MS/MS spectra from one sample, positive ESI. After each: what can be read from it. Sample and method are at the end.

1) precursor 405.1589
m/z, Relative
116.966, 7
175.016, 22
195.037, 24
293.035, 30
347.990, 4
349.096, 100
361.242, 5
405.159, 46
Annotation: Mass differences fit C4H8 to 349.096. Tentative formulas, best first: C18H31O6P2+ (87% of fragment height). tR 0.9 min.

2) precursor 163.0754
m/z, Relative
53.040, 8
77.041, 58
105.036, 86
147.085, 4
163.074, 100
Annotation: Composition C10H11O2+; not identified further. A better scan would help confirm this. Much of the strong signal is not assigned to this ion. tR 1.0 min.

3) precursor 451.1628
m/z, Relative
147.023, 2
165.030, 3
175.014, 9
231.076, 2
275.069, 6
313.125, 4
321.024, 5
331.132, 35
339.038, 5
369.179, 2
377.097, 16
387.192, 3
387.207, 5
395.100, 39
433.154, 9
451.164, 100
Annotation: Mass differences fit H2O to 433.154, C4H8 to 395.100. tR 0.9 min.

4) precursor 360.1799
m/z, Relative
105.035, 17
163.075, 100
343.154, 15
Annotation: [M+NH4]+ of C20H22O5; a weak lead is Di(propylene glycol) dibenzoate, CC(COCC(C)OC(=O)c1ccccc1)OC(=O)c1ccccc1 or something close to it. Confidence 0.58. tR 1.0 min.
Ranked candidates for C20H22O5 [M+NH4]+: Di(propylene glycol) dibenzoate, CC(COCC(C)OC(=O)c1ccccc1)OC(=O)c1ccccc1: 0.40 | 3-(3-benzoyloxypropoxy)propyl benzoate, O=C(OCCCOCCCOC(=O)c1ccccc1)c1ccccc1: 0.08 | 2-(2-benzoyloxypropoxy)propyl benzoate, CC(COC(=O)c1ccccc1)OCC(C)OC(=O)c1ccccc1: 0.04 | 2-(1-benzoyloxypropan-2-yloxy)propyl benzoate, CC(COC(=O)c1ccccc1)OC(C)COC(=O)c1ccccc1: 0.03 | none of these: 0.45
Peak formulas, by exact mass: 343.154: C20H23O5+ (NH3 lost) | 163.075: C10H11O2+ (C10H15NO3 lost)

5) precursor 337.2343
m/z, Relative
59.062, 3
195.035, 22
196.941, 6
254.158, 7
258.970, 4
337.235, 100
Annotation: Best ion formula, uncertain: C18H34NaO4+. Another ion of the same compound would help confirm this. tR 0.9 min.

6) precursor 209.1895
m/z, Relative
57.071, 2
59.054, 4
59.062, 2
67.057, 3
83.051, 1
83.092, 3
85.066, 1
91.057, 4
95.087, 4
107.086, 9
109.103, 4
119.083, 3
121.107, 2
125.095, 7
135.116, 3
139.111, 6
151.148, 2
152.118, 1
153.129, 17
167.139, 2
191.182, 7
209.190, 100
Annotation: C14H25O+; most likely C14H24O as [M+H]+. No structure assigned. tR 0.9 min.

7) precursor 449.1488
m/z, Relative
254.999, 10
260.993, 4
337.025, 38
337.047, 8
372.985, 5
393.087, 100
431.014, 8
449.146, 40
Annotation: Mass differences fit C4H8 to 393.087. tR 0.9 min.

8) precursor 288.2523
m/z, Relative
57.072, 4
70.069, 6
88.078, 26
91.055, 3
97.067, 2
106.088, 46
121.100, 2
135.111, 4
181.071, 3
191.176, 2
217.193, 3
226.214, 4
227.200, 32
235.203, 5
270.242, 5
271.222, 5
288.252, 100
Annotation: Composition C16H34NO3+; not identified further. A better scan would help confirm this. tR 1.0 min.

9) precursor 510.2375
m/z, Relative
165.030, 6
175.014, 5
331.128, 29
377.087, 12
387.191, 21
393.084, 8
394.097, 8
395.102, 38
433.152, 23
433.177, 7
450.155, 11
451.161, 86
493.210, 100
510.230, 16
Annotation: Best ion formula, uncertain: C22H42NO8P2+. A better scan would help confirm this. tR 0.8 min.

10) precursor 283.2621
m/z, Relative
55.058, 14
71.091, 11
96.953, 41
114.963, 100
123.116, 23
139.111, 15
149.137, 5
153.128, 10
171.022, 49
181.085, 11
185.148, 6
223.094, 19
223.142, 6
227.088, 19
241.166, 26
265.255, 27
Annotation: Best ion formula, uncertain: C18H35O2+. Much of the strong signal is not assigned to this ion. tR 1.0 min.

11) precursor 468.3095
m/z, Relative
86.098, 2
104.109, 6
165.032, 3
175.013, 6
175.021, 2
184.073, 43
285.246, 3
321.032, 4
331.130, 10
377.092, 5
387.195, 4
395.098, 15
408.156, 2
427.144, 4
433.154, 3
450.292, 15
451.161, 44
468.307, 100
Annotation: Best ion formula, uncertain: C22H47NO7P+. A better scan would help confirm this. tR 1.0 min.

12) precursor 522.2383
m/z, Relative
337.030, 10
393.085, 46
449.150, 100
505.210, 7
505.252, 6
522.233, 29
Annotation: Tentative formulas, best first: C32H32N3O4+ (68% of fragment height); C23H40NO10S+ (75% of fragment height). Top candidate: [M+H]+ of C32H31N3O4. Under C32H32N3O4+: fragment formulas: 505.210 C32H29N2O4+, 449.150 C28H21N2O4+, 393.085 C24H13N2O4+. tR 1.0 min.

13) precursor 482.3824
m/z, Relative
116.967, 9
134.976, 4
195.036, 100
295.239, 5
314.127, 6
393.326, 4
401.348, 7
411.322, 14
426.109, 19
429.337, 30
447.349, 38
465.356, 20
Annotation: Best ion formula, uncertain: C28H52NO5+. A better scan would help confirm this. tR 0.9 min.

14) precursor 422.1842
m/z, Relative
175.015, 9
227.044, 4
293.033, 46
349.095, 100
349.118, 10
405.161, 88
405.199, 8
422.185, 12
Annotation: Tentative formulas, best first: C18H34NO6P2+ (73% of fragment height). tR 1.0 min.

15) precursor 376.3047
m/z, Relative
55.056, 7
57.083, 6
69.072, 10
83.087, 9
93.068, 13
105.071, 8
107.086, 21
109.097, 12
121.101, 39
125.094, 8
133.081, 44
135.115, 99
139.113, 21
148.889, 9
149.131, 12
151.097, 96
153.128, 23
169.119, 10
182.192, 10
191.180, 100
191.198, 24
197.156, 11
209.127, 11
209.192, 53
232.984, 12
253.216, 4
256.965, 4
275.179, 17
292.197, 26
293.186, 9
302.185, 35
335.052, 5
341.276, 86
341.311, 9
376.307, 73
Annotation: Composition C20H42NO5+; not identified further. A better scan would help confirm this. tR 0.9 min.

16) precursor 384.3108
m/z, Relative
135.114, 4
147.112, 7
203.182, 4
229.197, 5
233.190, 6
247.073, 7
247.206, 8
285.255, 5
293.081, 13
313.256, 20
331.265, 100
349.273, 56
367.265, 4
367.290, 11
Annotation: Best ion formula, uncertain: C22H42NO4+. A better scan would help confirm this. Confidence 0.69. tR 0.8 min.
Peak formulas, by exact mass: 349.273: C22H37O3+ (H2O + NH3 lost) | 331.265: C22H35O2+ (2 H2O + NH3 lost)

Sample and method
Study organism: Homo sapiens/Rattus norvegicus
Study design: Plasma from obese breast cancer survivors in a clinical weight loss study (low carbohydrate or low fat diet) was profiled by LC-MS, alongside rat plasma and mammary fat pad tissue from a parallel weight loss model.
Method: QTOF positive mode
Project: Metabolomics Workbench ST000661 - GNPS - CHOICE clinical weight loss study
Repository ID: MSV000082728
